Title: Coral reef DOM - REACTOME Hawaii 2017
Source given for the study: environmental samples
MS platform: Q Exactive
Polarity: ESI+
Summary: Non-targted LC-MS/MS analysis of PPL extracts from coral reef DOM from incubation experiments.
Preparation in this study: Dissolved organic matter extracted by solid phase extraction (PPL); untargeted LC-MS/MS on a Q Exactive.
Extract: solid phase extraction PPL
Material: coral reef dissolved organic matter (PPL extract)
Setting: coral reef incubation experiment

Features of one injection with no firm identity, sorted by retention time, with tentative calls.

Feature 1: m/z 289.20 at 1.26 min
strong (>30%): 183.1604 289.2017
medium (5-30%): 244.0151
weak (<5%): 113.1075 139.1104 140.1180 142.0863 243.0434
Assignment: By mass alone: 140.1180 C7H14N3+. Formula: undetermined. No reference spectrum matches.

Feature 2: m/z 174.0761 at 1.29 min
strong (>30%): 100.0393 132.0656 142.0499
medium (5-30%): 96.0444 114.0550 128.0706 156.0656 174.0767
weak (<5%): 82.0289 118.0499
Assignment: By mass alone: 156.0656 C7H10NO3+, 142.0499 C6H8NO3+, 132.0656 C5H10NO3+, 128.0706 C6H10NO2+, 114.0550 C5H8NO2+, 100.0393 C4H6NO2+, 96.0444 C5H6NO+. Formula: undetermined. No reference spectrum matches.

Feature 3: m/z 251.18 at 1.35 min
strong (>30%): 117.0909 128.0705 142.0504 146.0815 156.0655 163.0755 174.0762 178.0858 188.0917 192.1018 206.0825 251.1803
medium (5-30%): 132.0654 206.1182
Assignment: By mass alone: 117.0909 C6H13O2+. Formula: undetermined. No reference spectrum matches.

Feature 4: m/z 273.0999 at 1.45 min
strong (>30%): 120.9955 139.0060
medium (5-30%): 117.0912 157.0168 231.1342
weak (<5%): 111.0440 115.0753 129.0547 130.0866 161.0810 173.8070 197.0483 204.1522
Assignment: By mass alone: 117.0912 C6H13O2+. Formula: undetermined. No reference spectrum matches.

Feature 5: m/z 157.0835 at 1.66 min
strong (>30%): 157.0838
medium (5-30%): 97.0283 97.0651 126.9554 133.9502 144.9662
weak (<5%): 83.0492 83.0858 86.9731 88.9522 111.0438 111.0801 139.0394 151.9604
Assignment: By mass alone: 83.0492 C5H7O+. Formula: undetermined. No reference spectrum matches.

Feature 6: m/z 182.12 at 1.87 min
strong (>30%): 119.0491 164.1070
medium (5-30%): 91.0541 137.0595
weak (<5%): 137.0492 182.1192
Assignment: Formula: undetermined. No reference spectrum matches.

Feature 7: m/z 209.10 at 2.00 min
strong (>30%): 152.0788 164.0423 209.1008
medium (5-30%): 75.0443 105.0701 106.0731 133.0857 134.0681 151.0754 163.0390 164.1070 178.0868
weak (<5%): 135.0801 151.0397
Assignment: Ion formula probably C11H14NO3+. What was isolated is the M+1 isotope of that ion.

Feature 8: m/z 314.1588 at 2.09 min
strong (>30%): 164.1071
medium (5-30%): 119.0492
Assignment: By mass alone: 164.1071 C10H14NO+. Formula: undetermined. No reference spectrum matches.

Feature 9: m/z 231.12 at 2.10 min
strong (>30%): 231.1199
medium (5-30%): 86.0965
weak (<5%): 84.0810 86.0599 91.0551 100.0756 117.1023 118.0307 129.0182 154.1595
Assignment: By mass alone: 86.0965 C5H12N+, 86.0599 C4H8NO+. Often a marker: 86.0965 (leucine or isoleucine immonium); isomers are possible. Formula: undetermined. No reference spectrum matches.

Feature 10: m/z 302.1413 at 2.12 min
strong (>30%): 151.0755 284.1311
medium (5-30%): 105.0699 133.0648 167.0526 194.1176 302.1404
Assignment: By mass alone: 105.0699 C8H9+. Formula: undetermined. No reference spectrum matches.

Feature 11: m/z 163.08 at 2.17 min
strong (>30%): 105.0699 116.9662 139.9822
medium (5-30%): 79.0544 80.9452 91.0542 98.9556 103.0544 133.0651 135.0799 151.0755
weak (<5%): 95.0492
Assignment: Formula: undetermined. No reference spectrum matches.

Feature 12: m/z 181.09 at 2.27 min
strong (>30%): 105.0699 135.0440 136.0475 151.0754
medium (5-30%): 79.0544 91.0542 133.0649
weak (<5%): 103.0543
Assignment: By mass alone: 105.0699 C8H9+. Formula: undetermined. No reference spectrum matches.

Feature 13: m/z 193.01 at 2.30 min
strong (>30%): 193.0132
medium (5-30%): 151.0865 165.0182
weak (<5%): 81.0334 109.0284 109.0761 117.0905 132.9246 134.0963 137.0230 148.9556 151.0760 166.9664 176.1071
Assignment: By mass alone: 109.0284 C6H5O2+. Formula: undetermined. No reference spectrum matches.

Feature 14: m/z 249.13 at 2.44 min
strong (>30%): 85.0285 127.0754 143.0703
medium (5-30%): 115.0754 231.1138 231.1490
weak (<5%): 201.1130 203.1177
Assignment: Formula: undetermined. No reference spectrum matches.

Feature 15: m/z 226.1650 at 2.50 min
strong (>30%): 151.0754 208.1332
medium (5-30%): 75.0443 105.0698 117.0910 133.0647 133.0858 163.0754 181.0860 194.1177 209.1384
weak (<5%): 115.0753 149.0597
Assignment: Formula: undetermined. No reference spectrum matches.

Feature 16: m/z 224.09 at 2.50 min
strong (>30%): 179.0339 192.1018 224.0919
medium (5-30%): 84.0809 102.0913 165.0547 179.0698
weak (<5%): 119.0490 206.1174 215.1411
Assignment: By mass alone: 102.0913 C5H12NO+, 84.0809 C5H10N+. Often a marker: 84.0809 (lysine or pipecolate immonium); isomers are possible. Formula: undetermined. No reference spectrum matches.

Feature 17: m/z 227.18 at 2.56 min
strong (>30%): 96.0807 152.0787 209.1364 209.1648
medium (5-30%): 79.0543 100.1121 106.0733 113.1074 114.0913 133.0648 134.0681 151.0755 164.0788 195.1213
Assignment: By mass alone: 79.0543 C6H7+. Formula: undetermined. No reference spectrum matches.

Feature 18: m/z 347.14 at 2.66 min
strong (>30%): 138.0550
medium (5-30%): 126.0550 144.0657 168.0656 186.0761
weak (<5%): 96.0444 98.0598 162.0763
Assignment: By mass alone: 168.0656 C8H10NO3+, 144.0657 C6H10NO3+, 138.0550 C7H8NO2+, 126.0550 C6H8NO2+. Formula: undetermined. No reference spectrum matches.

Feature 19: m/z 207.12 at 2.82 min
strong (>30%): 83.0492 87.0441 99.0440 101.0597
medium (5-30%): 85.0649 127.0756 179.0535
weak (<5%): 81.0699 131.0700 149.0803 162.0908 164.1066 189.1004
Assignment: Formula: undetermined. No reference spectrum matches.

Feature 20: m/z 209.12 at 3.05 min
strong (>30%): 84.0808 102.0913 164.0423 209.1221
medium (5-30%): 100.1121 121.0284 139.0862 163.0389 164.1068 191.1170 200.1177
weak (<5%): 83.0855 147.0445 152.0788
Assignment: Formula: undetermined. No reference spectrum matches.

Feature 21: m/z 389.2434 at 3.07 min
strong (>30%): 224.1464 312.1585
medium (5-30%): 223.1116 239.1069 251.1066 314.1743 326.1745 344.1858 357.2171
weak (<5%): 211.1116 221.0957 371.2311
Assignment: Formula: undetermined. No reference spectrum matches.

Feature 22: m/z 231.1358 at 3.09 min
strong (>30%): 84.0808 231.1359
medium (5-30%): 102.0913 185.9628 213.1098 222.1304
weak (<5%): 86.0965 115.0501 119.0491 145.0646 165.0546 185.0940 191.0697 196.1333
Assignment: By mass alone: 102.0913 C5H12NO+, 84.0808 C5H10N+. Often a marker: 84.0808 (lysine or pipecolate immonium); isomers are possible. Formula: undetermined. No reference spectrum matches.

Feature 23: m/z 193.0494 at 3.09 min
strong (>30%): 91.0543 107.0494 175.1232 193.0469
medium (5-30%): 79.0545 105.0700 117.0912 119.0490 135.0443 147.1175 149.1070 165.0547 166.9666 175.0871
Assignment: By mass alone: 107.0494 C7H7O+, 105.0700 C8H9+, 91.0543 C7H7+, 79.0545 C6H7+. Often a marker: 91.0543 (benzyl or tropylium); isomers are possible. Formula: undetermined. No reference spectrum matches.

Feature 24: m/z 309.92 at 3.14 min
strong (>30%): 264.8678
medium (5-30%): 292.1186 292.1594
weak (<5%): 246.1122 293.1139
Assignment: Likely inorganic or metal-containing ion. (p = 0.80)

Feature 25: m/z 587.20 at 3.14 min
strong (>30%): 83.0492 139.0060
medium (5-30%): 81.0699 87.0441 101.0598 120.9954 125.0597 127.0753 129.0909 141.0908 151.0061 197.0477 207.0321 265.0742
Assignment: By mass alone: 127.0753 C7H11O2+, 125.0597 C7H9O2+, 101.0598 C5H9O2+, 87.0441 C4H7O2+, 83.0492 C5H7O+, 81.0699 C6H9+. Formula: undetermined. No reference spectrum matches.

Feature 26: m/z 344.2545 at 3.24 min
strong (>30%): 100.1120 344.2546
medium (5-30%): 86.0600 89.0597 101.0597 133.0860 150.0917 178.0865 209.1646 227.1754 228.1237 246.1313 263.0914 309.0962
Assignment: By mass alone: 150.0917 C9H12NO+, 133.0860 C6H13O3+, 101.0597 C5H9O2+, 100.1120 C6H14N+, 89.0597 C4H9O2+, 86.0600 C4H8NO+. Often a marker: 133.0860 (polyethylene glycol unit), 89.0597 (polyethylene glycol unit); isomers are possible. Formula: undetermined. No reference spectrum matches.

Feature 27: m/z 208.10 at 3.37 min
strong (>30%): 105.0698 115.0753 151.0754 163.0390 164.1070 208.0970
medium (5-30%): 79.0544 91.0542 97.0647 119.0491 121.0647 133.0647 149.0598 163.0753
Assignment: By mass alone: 115.0753 C6H11O2+. Formula: undetermined. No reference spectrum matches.

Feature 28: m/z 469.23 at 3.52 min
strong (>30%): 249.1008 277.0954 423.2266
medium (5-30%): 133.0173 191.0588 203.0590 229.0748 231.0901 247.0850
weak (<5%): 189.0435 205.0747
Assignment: Formula: undetermined. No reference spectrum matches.

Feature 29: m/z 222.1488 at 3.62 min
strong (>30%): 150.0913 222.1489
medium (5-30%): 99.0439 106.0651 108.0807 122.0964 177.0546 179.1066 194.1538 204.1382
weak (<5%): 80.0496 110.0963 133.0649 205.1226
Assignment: By mass alone: 150.0913 C9H12NO+, 122.0964 C8H12N+, 110.0963 C7H12N+, 108.0807 C7H10N+, 106.0651 C7H8N+, 80.0496 C5H6N+. Formula: undetermined. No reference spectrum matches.
